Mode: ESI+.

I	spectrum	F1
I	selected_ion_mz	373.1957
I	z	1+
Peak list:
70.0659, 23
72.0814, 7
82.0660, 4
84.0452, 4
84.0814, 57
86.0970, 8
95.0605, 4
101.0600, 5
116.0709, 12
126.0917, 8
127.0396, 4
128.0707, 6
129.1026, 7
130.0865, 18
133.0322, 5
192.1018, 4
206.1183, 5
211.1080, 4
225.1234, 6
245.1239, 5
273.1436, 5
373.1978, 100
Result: Ion formula probably C17H29N2O7+. This ion alone may not settle the call. Eluted at 0.5 min.
Peak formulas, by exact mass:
- m/z 70.0659 C4H8N+
- m/z 72.0814 C4H10N+
- m/z 82.0660 C5H8N+
- m/z 84.0452 C4H6NO+
- m/z 84.0814 C5H10N+
- m/z 86.0970 C5H12N+
- m/z 95.0605 C5H7N2+
- m/z 101.0600 C5H9O2+
- m/z 116.0709 C5H10NO2+
- m/z 126.0917 C7H12NO+
- m/z 127.0396 C6H7O3+
- m/z 128.0707 C6H10NO2+
- m/z 129.1026 C6H13N2O+
- m/z 130.0865 C6H12NO2+
- m/z 192.1018 C11H14NO2+
- m/z 206.1183 C12H16NO2+
- m/z 211.1080 C10H15N2O3+
- m/z 225.1234 C11H17N2O3+
- m/z 273.1436 C12H21N2O5+
- m/z 373.1978 C17H29N2O7+ (precursor)

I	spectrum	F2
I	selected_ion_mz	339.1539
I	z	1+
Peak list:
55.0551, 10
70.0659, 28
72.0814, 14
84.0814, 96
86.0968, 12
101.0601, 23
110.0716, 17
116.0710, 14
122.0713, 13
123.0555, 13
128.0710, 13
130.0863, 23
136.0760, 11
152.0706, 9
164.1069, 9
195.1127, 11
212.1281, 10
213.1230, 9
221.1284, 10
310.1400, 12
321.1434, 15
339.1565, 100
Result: Ion formula probably C16H23N2O6+. This scan alone may not settle the call. Eluted at 0.5 min.
Peak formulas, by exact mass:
- m/z 55.0551 C4H7+
- m/z 70.0659 C4H8N+
- m/z 72.0814 C4H10N+
- m/z 84.0814 C5H10N+
- m/z 86.0968 C5H12N+
- m/z 101.0601 C5H9O2+
- m/z 116.0710 C5H10NO2+
- m/z 123.0555 C6H7N2O+
- m/z 128.0710 C6H10NO2+
- m/z 130.0863 C6H12NO2+
- m/z 136.0760 C8H10NO+
- m/z 152.0706 C8H10NO2+
- m/z 164.1069 C10H14NO+
- m/z 195.1127 C10H15N2O2+
- m/z 212.1281 C11H18NO3+
- m/z 213.1230 C10H17N2O3+
- m/z 221.1284 C12H17N2O2+
- m/z 339.1565 C16H23N2O6+ (precursor)

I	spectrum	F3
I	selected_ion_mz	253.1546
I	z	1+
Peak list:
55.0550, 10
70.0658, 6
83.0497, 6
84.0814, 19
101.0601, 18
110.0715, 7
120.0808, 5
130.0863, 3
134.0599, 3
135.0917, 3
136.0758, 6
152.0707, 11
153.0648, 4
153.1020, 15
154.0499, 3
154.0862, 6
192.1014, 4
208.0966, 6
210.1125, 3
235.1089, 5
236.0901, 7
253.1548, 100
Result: Ion formula probably C13H21N2O3+. This scan alone may not settle the call. Eluted at 0.5 min.
Peak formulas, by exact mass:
- m/z 55.0550 C4H7+
- m/z 70.0658 C4H8N+
- m/z 83.0497 C5H7O+
- m/z 84.0814 C5H10N+
- m/z 101.0601 C5H9O2+
- m/z 120.0808 C8H10N+
- m/z 130.0863 C6H12NO2+
- m/z 134.0599 C8H8NO+
- m/z 135.0917 C8H11N2+
- m/z 136.0758 C8H10NO+
- m/z 152.0707 C8H10NO2+
- m/z 153.1020 C8H13N2O+
- m/z 154.0499 C7H8NO3+ loss of C6H13N
- m/z 154.0862 C8H12NO2+ loss of C5H9NO
- m/z 192.1014 C11H14NO2+ loss of C2H7NO
- m/z 208.0966 C11H14NO3+ loss of C2H7N
- m/z 210.1125 C11H16NO3+ loss of C2H5N
- m/z 253.1548 C13H21N2O3+ (precursor)

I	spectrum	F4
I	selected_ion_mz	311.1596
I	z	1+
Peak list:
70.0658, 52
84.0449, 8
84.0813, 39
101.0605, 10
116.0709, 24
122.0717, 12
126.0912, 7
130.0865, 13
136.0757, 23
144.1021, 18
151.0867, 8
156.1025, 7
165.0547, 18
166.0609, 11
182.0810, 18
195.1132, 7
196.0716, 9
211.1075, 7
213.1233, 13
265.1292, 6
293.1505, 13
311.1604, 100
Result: Ion C15H23N2O5+, likely [M+H]+ of C15H22N2O5; structure open. Eluted at 0.5 min.
Peak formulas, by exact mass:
- m/z 70.0658 C4H8N+
- m/z 84.0449 C4H6NO+
- m/z 84.0813 C5H10N+
- m/z 101.0605 C5H9O2+
- m/z 116.0709 C5H10NO2+
- m/z 126.0912 C7H12NO+
- m/z 130.0865 C6H12NO2+
- m/z 136.0757 C8H10NO+
- m/z 144.1021 C7H14NO2+
- m/z 151.0867 C8H11N2O+
- m/z 156.1025 C8H14NO2+
- m/z 165.0547 C9H9O3+
- m/z 182.0810 C9H12NO3+
- m/z 195.1132 C10H15N2O2+
- m/z 211.1075 C10H15N2O3+
- m/z 213.1233 C10H17N2O3+ loss of C5H6O2
- m/z 293.1505 C15H21N2O4+ loss of H2O
- m/z 311.1604 C15H23N2O5+ (precursor)
Candidates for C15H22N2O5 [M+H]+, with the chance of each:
- NCCCCC(NC(Cc1ccc(O)cc1)C(=O)O)C(=O)O, p=0.11
- other, p=0.89

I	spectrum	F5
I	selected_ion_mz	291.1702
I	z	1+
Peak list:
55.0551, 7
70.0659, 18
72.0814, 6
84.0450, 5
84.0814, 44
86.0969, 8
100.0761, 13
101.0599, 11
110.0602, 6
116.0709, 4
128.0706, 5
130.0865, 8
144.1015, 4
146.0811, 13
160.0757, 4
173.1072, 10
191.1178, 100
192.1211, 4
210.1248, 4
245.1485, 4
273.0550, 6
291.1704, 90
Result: Ion formula probably C16H23N2O3+. Eluted at 0.5 min.
Peak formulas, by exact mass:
- m/z 55.0551 C4H7+
- m/z 70.0659 C4H8N+
- m/z 72.0814 C4H10N+
- m/z 84.0450 C4H6NO+
- m/z 84.0814 C5H10N+
- m/z 86.0969 C5H12N+
- m/z 100.0761 C5H10NO+
- m/z 101.0599 C5H9O2+
- m/z 110.0602 C6H8NO+
- m/z 116.0709 C5H10NO2+
- m/z 128.0706 C6H10NO2+
- m/z 130.0865 C6H12NO2+
- m/z 144.1015 C7H14NO2+
- m/z 146.0811 C6H12NO3+
- m/z 160.0757 C10H10NO+
- m/z 173.1072 C11H13N2+
- m/z 191.1178 C11H15N2O+
- m/z 291.1704 C16H23N2O3+ (precursor)

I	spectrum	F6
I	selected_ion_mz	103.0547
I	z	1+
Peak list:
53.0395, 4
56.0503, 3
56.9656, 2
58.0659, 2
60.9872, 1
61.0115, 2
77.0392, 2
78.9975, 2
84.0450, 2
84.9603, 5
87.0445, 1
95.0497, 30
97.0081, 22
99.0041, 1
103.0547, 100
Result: Low-mass fragments fit 77.0392 C6H5+. No confident formula. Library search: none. Eluted at 0.5 min.

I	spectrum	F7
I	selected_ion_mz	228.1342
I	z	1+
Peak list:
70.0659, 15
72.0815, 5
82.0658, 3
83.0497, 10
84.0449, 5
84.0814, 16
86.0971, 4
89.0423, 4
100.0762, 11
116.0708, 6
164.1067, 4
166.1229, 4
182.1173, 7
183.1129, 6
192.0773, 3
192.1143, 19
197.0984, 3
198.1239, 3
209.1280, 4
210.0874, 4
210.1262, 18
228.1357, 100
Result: Ion formula probably C10H18N3O3+. This ion alone may not settle the call. Eluted at 0.5 min.
Peak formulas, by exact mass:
- m/z 70.0659 C4H8N+
- m/z 72.0815 C4H10N+
- m/z 82.0658 C5H8N+
- m/z 83.0497 C5H7O+
- m/z 84.0449 C4H6NO+
- m/z 84.0814 C5H10N+
- m/z 86.0971 C5H12N+
- m/z 100.0762 C5H10NO+
- m/z 116.0708 C5H10NO2+
- m/z 183.1129 C9H15N2O2+ loss of CH3NO
- m/z 192.1143 C10H14N3O+ loss of 2 H2O
- m/z 198.1239 C9H16N3O2+ loss of CH2O
- m/z 228.1357 C10H18N3O3+ (precursor)

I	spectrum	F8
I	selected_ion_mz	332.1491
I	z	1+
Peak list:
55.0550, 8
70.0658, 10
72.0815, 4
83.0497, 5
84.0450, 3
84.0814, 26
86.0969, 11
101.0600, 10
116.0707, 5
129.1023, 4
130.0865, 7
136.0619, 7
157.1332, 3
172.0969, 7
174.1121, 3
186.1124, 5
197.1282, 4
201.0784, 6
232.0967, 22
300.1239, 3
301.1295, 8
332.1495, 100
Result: Ion formula probably C18H22NO5+. Eluted at 0.5 min.
Peak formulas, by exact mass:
- m/z 55.0550 C4H7+
- m/z 70.0658 C4H8N+
- m/z 72.0815 C4H10N+
- m/z 83.0497 C5H7O+
- m/z 84.0450 C4H6NO+
- m/z 84.0814 C5H10N+
- m/z 86.0969 C5H12N+
- m/z 101.0600 C5H9O2+
- m/z 116.0707 C5H10NO2+
- m/z 130.0865 C6H12NO2+
- m/z 172.0969 C8H14NO3+
- m/z 174.1121 C8H16NO3+
- m/z 186.1124 C9H16NO3+
- m/z 201.0784 C12H11NO2+•
- m/z 232.0967 C13H14NO3+
- m/z 300.1239 C17H18NO4+ loss of CH4O
- m/z 332.1495 C18H22NO5+ (precursor)

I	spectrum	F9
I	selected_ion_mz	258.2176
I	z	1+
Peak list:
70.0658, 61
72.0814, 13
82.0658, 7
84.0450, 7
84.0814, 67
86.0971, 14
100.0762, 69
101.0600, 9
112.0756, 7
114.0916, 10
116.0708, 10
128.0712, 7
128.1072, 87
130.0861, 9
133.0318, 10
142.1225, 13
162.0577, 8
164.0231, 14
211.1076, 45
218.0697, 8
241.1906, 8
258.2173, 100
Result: Ion formula probably C13H28N3O2+. Eluted at 0.5 min.
Peak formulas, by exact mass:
- m/z 70.0658 C4H8N+
- m/z 72.0814 C4H10N+
- m/z 82.0658 C5H8N+
- m/z 84.0450 C4H6NO+
- m/z 84.0814 C5H10N+
- m/z 86.0971 C5H12N+
- m/z 100.0762 C5H10NO+
- m/z 101.0600 C5H9O2+
- m/z 112.0756 C6H10NO+
- m/z 114.0916 C6H12NO+
- m/z 116.0708 C5H10NO2+
- m/z 128.0712 C6H10NO2+
- m/z 128.1072 C7H14NO+
- m/z 130.0861 C6H12NO2+
- m/z 142.1225 C8H16NO+
- m/z 241.1906 C13H25N2O2+ loss of NH3
- m/z 258.2173 C13H28N3O2+ (precursor)

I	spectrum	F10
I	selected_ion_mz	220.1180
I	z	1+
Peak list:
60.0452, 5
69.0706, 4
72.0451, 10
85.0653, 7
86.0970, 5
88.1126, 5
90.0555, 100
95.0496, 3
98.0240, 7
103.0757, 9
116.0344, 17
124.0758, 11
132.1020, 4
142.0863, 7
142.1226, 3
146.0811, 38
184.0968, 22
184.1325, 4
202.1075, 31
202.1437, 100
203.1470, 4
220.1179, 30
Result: [M+H]+ of C9H17NO5, probably pantothenic acid, CC(C)(CO)C(O)C(=O)NCCC(=O)O. Eluted at 0.5 min.
Peak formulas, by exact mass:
- m/z 60.0452 C2H6NO+
- m/z 72.0451 C3H6NO+
- m/z 85.0653 C5H9O+
- m/z 86.0970 C5H12N+
- m/z 88.1126 C5H14N+
- m/z 90.0555 C3H8NO2+
- m/z 98.0240 C4H4NO2+
- m/z 103.0757 C5H11O2+
- m/z 116.0344 C4H6NO3+
- m/z 124.0758 C7H10NO+ loss of C2H8O4
- m/z 142.0863 C7H12NO2+ loss of C2H6O3
- m/z 146.0811 C6H12NO3+ loss of C3H6O2
- m/z 184.0968 C9H14NO3+ loss of 2 H2O
- m/z 202.1075 C9H16NO4+ loss of H2O
- m/z 220.1179 C9H18NO5+ (precursor)
Candidates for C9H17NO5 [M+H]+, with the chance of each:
- pantothenic acid, CC(C)(CO)C(O)C(=O)NCCC(=O)O, p=0.85
- other, p=0.15

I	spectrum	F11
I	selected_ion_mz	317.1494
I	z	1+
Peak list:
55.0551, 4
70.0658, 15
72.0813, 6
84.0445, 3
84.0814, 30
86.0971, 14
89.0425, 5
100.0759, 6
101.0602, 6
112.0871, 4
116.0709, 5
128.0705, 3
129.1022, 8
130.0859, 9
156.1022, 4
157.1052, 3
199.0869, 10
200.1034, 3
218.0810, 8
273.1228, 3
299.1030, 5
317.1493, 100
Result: Candidate ion formulas, none certain: C17H21N2O4+, score 0.62. Top candidate: [M+H]+ of C17H20N2O4. Assuming C17H21N2O4+: assigned ions: 273.1228 C15H17N2O3+, 218.0810 C12H12NO3+, 199.0869 C12H11N2O+, 156.1022 C8H14NO2+, 130.0859 C6H12NO2+, 129.1022 C6H13N2O+, 128.0705 C6H10NO2+, 116.0709 C5H10NO2+, 101.0602 C5H9O2+, 100.0759 C5H10NO+, 86.0971 C5H12N+, 84.0814 C5H10N+, 84.0445 C4H6NO+, 72.0813 C4H10N+, 70.0658 C4H8N+, 55.0551 C4H7+. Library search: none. Eluted at 0.5 min.

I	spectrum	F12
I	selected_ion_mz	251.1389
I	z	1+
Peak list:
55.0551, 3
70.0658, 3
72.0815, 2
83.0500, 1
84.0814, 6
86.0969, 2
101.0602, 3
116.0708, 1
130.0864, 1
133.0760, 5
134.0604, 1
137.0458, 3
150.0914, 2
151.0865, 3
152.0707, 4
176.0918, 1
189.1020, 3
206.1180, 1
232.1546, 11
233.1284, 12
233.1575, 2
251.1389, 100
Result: Ion formula probably C13H19N2O3+. This ion alone may not settle the call. Eluted at 0.5 min.
Peak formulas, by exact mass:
- m/z 55.0551 C4H7+
- m/z 70.0658 C4H8N+
- m/z 72.0815 C4H10N+
- m/z 83.0500 C5H7O+
- m/z 84.0814 C5H10N+
- m/z 86.0969 C5H12N+
- m/z 101.0602 C5H9O2+
- m/z 116.0708 C5H10NO2+
- m/z 130.0864 C6H12NO2+
- m/z 133.0760 C8H9N2+
- m/z 134.0604 C8H8NO+
- m/z 150.0914 C9H12NO+
- m/z 151.0865 C8H11N2O+
- m/z 152.0707 C8H10NO2+ loss of C5H9NO
- m/z 189.1020 C11H13N2O+ loss of C2H6O2
- m/z 206.1180 C12H16NO2+ loss of CH3NO
- m/z 233.1284 C13H17N2O2+ loss of H2O
- m/z 251.1389 C13H19N2O3+ (precursor)

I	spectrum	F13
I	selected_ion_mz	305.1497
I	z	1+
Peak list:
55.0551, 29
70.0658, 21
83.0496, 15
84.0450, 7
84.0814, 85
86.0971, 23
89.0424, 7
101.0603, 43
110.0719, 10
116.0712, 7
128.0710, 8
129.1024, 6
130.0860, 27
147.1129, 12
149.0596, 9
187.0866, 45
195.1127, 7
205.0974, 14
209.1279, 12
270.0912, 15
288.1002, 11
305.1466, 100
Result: Low-mass fragments fit 147.1129 C6H15N2O2+, 129.1024 C6H13N2O+, 128.0710 C6H10NO2+, 116.0712 C5H10NO2+, 101.0603 C5H9O2+, 86.0971 C5H12N+, 84.0814 C5H10N+, 84.0450 C4H6NO+, 83.0496 C5H7O+, 70.0658 C4H8N+. Candidate ion formulas, none certain: C16H21N2O4+, score 0.28. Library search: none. Eluted at 0.6 min.

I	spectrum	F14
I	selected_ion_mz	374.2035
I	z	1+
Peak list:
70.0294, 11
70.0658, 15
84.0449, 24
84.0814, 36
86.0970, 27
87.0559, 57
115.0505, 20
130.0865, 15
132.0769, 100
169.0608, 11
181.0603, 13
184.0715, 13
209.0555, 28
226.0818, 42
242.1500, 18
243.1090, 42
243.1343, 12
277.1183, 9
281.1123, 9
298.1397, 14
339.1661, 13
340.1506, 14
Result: Tentatively Asn-Gln-Ile, CCC(C)C(NC(=O)C(CCC(N)=O)NC(=O)C(N)CC(N)=O)C(=O)O or a related isomer (C15H27N5O6, [M+H]+). Likely class: Polypeptides. Eluted at 0.6 min.
Peak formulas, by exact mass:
- m/z 70.0294 C3H4NO+
- m/z 70.0658 C4H8N+
- m/z 84.0449 C4H6NO+
- m/z 84.0814 C5H10N+
- m/z 86.0970 C5H12N+
- m/z 87.0559 C3H7N2O+
- m/z 115.0505 C4H7N2O2+
- m/z 130.0865 C6H12NO2+
- m/z 132.0769 C4H10N3O2+
- m/z 169.0608 C7H9N2O3+
- m/z 181.0603 C8H9N2O3+
- m/z 184.0715 C7H10N3O3+
- m/z 226.0818 C9H12N3O4+
- m/z 242.1500 C11H20N3O3+
- m/z 243.1090 C9H15N4O4+
- m/z 243.1343 C11H19N2O4+
- m/z 277.1183 C14H17N2O4+ loss of CH11N3O2
- m/z 281.1123 C13H17N2O5+ loss of C2H11N3O
- m/z 298.1397 C13H20N3O5+ loss of C2H8N2O
- m/z 339.1661 C15H23N4O5+ loss of H2O + NH3
Candidates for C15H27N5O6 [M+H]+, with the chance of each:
- Asn-Gln-Ile, CCC(C)C(NC(=O)C(CCC(N)=O)NC(=O)C(N)CC(N)=O)C(=O)O, p=0.20
- Asn-Gln-Leu, CC(C)CC(NC(=O)C(CCC(N)=O)NC(=O)C(N)CC(N)=O)C(=O)O, p=0.11
- other, p=0.69

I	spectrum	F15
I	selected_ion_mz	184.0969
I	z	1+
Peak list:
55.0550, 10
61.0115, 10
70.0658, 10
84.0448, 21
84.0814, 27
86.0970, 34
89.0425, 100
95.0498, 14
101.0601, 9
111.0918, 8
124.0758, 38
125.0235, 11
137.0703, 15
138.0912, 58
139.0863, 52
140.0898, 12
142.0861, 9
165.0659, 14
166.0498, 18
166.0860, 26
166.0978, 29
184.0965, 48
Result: Ion formula probably C9H14NO3+. Possibly formed in the source. Eluted at 0.6 min.
Peak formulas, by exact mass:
- m/z 55.0550 C4H7+
- m/z 70.0658 C4H8N+
- m/z 84.0448 C4H6NO+
- m/z 84.0814 C5H10N+
- m/z 86.0970 C5H12N+ loss of C4H2O3
- m/z 95.0498 C6H7O+ loss of C3H7NO2
- m/z 101.0601 C5H9O2+ loss of C4H5NO
- m/z 124.0758 C7H10NO+ loss of C2H4O2
- m/z 125.0235 C6H5O3+ loss of C3H9N
- m/z 138.0912 C8H12NO+ loss of CH2O2
- m/z 142.0861 C7H12NO2+ loss of C2H2O
- m/z 166.0860 C9H12NO2+ loss of H2O
- m/z 184.0965 C9H14NO3+ (precursor)

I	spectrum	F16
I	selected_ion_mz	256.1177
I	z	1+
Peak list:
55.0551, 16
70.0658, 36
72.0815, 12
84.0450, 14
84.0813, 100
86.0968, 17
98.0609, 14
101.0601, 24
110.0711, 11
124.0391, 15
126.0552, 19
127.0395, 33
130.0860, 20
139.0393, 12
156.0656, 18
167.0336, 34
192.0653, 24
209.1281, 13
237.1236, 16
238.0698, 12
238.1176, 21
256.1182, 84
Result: Ion formula probably C12H18NO5+. This scan alone may not settle the call. Eluted at 0.6 min.
Peak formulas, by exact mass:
- m/z 55.0551 C4H7+
- m/z 70.0658 C4H8N+
- m/z 72.0815 C4H10N+
- m/z 84.0450 C4H6NO+
- m/z 84.0813 C5H10N+
- m/z 86.0968 C5H12N+
- m/z 98.0609 C5H8NO+
- m/z 101.0601 C5H9O2+
- m/z 124.0391 C6H6NO2+
- m/z 126.0552 C6H8NO2+
- m/z 127.0395 C6H7O3+
- m/z 130.0860 C6H12NO2+
- m/z 139.0393 C7H7O3+
- m/z 156.0656 C7H10NO3+
- m/z 167.0336 C8H7O4+ loss of C4H11NO
- m/z 192.0653 C10H10NO3+ loss of C2H8O2
- m/z 256.1182 C12H18NO5+ (precursor)

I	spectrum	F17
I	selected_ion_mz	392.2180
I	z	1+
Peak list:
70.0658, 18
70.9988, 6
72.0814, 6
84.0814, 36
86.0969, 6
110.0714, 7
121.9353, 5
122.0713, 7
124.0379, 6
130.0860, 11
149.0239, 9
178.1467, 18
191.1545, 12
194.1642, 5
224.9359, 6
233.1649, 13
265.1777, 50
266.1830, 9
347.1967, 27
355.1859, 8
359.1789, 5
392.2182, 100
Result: Neutral losses: CH3NO to 347.1967. Low-mass fragments fit 122.0713 C6H8N3+, 110.0714 C5H8N3+, 86.0969 C5H12N+, 84.0814 C5H10N+, 72.0814 C4H10N+, 70.0658 C4H8N+. Candidate ion formulas, none certain: C20H30N3O5+, score 0.25. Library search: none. Eluted at 0.6 min.

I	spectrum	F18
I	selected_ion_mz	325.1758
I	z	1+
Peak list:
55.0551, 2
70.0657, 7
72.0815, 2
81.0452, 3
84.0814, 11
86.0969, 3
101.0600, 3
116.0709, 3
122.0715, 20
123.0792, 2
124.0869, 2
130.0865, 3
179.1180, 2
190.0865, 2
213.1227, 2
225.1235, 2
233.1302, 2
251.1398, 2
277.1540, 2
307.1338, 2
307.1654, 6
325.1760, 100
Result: Ion formula probably C16H25N2O5+. This ion alone may not settle the call. Eluted at 0.6 min.
Peak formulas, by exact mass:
- m/z 55.0551 C4H7+
- m/z 70.0657 C4H8N+
- m/z 72.0815 C4H10N+
- m/z 81.0452 C4H5N2+
- m/z 84.0814 C5H10N+
- m/z 86.0969 C5H12N+
- m/z 101.0600 C5H9O2+
- m/z 116.0709 C5H10NO2+
- m/z 130.0865 C6H12NO2+
- m/z 179.1180 C10H15N2O+
- m/z 190.0865 C11H12NO2+
- m/z 225.1235 C11H17N2O3+
- m/z 251.1398 C13H19N2O3+ loss of C3H6O2
- m/z 277.1540 C15H21N2O3+ loss of CH4O2
- m/z 307.1654 C16H23N2O4+ loss of H2O
- m/z 325.1760 C16H25N2O5+ (precursor)

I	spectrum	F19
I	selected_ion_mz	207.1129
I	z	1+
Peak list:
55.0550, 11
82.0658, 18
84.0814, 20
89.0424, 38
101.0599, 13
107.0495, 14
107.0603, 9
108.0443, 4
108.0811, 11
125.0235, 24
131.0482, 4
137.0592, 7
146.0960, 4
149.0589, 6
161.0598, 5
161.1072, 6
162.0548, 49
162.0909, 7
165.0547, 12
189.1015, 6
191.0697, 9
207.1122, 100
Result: Ion formula probably C11H15N2O2+. This scan alone may not settle the call. Eluted at 0.6 min.
Peak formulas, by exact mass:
- m/z 55.0550 C4H7+
- m/z 82.0658 C5H8N+
- m/z 84.0814 C5H10N+
- m/z 101.0599 C5H9O2+
- m/z 107.0495 C7H7O+
- m/z 107.0603 C6H7N2+
- m/z 108.0443 C6H6NO+ loss of C5H9NO
- m/z 108.0811 C7H10N+ loss of C4H5NO2
- m/z 137.0592 C8H9O2+ loss of C3H6N2
- m/z 146.0960 C10H12N+ loss of CH3NO2
- m/z 161.0598 C10H9O2+ loss of CH6N2
- m/z 161.1072 C10H13N2+ loss of CH2O2
- m/z 162.0548 C9H8NO2+ loss of C2H7N
- m/z 162.0909 C10H12NO+ loss of CH3NO
- m/z 207.1122 C11H15N2O2+ (precursor)
Candidates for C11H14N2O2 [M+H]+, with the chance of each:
- NC(=O)C1COC(c2ccccc2)CN1 (in silico), p=0.10
- other, p=0.90

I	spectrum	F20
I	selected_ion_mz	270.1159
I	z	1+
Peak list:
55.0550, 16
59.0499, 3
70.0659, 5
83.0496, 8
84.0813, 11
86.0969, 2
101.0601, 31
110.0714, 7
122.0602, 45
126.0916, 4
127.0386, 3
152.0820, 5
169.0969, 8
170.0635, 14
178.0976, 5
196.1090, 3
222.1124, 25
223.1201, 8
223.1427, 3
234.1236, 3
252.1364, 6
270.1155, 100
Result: Neutral losses: CH4S to 222.1124. Candidate ion formulas, none certain: C13H20NO3S+, score 0.69. Top candidate: [M+H]+ of C13H19NO3S. Assuming C13H20NO3S+: peaks explained: 222.1124 C12H16NO3+, 170.0635 C8H12NOS+, 127.0386 C6H7O3+, 126.0916 C7H12NO+, 122.0602 C7H8NO+, 101.0601 C5H9O2+, 86.0969 C5H12N+, 84.0813 C5H10N+, 83.0496 C5H7O+, 70.0659 C4H8N+, 59.0499 C3H7O+, 55.0550 C4H7+. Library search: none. Eluted at 0.6 min.

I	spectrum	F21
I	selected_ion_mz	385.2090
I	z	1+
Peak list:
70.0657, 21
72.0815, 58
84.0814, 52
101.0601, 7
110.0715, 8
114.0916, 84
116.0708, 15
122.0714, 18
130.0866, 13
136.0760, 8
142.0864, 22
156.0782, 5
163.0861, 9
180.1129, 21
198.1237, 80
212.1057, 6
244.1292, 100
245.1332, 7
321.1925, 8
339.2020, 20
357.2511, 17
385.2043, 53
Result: Low-mass fragments fit 142.0864 C7H12NO2+, 136.0760 C8H10NO+, 130.0866 C6H12NO2+, 122.0714 C6H8N3+, 116.0708 C5H10NO2+, 114.0916 C6H12NO+, 110.0715 C5H8N3+, 101.0601 C5H9O2+, 84.0814 C5H10N+, 72.0815 C4H10N+, 70.0657 C4H8N+. Candidate ion formulas, none certain: C17H29N4O6+, score 0.19. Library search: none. Eluted at 0.6 min.

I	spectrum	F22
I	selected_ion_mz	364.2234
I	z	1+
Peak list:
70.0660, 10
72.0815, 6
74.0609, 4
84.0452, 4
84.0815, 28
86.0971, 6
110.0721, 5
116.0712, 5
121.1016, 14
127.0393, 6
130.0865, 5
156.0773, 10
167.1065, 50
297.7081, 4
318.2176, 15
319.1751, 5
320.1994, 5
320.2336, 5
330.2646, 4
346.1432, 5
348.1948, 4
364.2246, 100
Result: Ion formula probably C19H30N3O4+. Eluted at 0.6 min.
Peak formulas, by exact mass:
- m/z 70.0660 C4H8N+
- m/z 72.0815 C4H10N+
- m/z 74.0609 C3H8NO+
- m/z 84.0452 C4H6NO+
- m/z 84.0815 C5H10N+
- m/z 86.0971 C5H12N+
- m/z 110.0721 C5H8N3+
- m/z 116.0712 C5H10NO2+
- m/z 121.1016 C9H13+
- m/z 127.0393 C6H7O3+
- m/z 130.0865 C6H12NO2+
- m/z 156.0773 C6H10N3O2+
- m/z 167.1065 C10H15O2+
- m/z 318.2176 C18H28N3O2+ loss of CH2O2
- m/z 320.2336 C18H30N3O2+ loss of CO2
- m/z 364.2246 C19H30N3O4+ (precursor)

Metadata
Organism or sample type: Rattus norvegicus
MS platform: Q Exactive
Material: feces
Time: time point 1
Latitude and longitude as deposited: 42.06 N, 87.67 W
Treatment: prebiotic diet (GOS and polydextrose)
Strain: Sprague Dawley
Extract: methanol-water methanol-water (1:1)
Method: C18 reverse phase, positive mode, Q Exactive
Project: ONR Primary - Stool and Plasma
